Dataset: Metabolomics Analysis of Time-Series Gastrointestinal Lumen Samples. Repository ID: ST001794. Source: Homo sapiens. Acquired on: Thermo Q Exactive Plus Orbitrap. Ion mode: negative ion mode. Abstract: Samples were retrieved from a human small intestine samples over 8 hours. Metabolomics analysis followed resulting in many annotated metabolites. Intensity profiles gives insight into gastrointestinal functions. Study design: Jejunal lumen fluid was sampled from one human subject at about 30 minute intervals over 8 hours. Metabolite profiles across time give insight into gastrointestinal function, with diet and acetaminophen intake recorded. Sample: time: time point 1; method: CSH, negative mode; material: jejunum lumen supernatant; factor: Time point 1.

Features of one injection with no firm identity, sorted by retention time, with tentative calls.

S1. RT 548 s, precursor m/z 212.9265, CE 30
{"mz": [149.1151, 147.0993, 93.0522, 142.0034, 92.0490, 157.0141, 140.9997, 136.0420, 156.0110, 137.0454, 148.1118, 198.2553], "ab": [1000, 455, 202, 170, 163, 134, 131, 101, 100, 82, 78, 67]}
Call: No formula scored well. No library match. The spectrum may be mixed.

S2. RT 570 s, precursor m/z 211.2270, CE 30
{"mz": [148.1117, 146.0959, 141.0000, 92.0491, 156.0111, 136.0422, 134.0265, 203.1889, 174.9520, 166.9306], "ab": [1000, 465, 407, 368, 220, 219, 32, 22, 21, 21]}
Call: No formula scored well. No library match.

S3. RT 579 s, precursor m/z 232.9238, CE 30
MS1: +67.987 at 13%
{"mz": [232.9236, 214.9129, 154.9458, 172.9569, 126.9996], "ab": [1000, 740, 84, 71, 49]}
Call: Likely inorganic or metal-containing ion.

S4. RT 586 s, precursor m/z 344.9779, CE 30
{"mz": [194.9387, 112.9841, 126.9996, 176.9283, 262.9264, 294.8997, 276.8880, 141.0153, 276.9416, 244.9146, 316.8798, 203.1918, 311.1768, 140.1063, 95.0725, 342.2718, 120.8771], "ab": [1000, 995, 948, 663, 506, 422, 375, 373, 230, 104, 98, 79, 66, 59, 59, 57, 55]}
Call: Likely inorganic or metal-containing ion.

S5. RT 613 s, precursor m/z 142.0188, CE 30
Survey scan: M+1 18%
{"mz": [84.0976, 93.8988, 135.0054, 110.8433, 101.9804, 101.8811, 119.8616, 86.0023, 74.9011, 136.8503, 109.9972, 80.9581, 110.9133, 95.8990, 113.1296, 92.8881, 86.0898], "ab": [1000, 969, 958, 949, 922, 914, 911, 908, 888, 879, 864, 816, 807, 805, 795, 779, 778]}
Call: Likely inorganic or metal-containing ion.

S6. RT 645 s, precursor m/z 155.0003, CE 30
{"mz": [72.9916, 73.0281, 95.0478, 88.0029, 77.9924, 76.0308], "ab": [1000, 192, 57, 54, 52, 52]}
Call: No formula scored well. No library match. The spectrum may be mixed.

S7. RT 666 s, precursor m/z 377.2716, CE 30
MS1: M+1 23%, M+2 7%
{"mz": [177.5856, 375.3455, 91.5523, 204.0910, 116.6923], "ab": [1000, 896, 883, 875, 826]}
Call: Ion formula probably C23H37O4-. A better scan would help confirm this. Some main peaks are unassigned, so the spectrum may be mixed.

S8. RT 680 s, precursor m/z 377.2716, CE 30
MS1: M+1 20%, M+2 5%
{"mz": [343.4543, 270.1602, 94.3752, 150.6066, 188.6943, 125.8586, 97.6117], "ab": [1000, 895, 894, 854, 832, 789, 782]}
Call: Ion formula probably C23H37O4-. A better scan would help confirm this. Some main peaks are unassigned, so the spectrum may be mixed.

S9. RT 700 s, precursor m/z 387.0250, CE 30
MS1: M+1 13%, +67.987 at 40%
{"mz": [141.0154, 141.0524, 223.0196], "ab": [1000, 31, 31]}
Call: Probably not a sample metabolite as such: salt cluster ion, C10H15O10Na4-.

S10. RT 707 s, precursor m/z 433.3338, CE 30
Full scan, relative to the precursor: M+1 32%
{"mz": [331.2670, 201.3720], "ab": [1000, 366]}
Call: Ion formula probably C27H45O4-. A better scan would help confirm this.

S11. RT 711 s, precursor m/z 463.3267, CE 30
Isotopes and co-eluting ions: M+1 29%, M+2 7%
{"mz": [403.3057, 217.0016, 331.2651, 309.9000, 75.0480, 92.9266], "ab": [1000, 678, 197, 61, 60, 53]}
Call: Ion formula probably C24H47O8-. A better scan would help confirm this.
Peak assignments: 403.3057 = C22H43O6- (C2H4O2 lost)

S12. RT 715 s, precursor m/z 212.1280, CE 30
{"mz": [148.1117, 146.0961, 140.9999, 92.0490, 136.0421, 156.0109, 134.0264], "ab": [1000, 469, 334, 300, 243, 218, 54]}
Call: No formula scored well. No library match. The spectrum may be mixed.

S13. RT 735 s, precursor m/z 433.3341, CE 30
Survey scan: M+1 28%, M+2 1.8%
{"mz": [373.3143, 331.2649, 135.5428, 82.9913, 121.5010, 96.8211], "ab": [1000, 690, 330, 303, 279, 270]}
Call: Ion formula probably C27H45O4-. A better scan would help confirm this.

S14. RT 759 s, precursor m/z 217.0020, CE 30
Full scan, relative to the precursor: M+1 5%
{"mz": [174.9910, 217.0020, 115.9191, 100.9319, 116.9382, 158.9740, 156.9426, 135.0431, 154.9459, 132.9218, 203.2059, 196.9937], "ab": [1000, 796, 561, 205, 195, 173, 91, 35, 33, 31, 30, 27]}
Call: Likely inorganic or metal-containing ion.

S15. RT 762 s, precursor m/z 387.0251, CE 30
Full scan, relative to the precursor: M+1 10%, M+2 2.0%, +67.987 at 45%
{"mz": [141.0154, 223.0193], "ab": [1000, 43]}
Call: Probably not a sample metabolite as such: salt cluster ion, C10H15O10Na4-.

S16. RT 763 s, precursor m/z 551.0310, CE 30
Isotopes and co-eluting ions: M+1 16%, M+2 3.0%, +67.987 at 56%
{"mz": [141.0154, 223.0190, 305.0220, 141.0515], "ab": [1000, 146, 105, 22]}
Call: Probably not a sample metabolite as such: salt cluster ion, C14H21O14Na6-.

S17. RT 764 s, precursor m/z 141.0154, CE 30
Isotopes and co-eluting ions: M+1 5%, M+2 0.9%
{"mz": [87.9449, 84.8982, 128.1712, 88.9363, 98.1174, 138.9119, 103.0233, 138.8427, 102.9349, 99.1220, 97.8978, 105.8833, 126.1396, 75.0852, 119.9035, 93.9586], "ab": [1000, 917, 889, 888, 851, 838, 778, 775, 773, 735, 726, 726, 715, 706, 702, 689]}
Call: Likely inorganic or metal-containing ion.

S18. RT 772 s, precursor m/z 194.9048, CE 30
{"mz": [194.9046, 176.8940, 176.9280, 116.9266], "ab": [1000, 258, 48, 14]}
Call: Likely inorganic or metal-containing ion.

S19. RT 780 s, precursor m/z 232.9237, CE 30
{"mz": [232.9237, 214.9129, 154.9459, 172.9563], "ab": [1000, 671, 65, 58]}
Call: Likely inorganic or metal-containing ion.
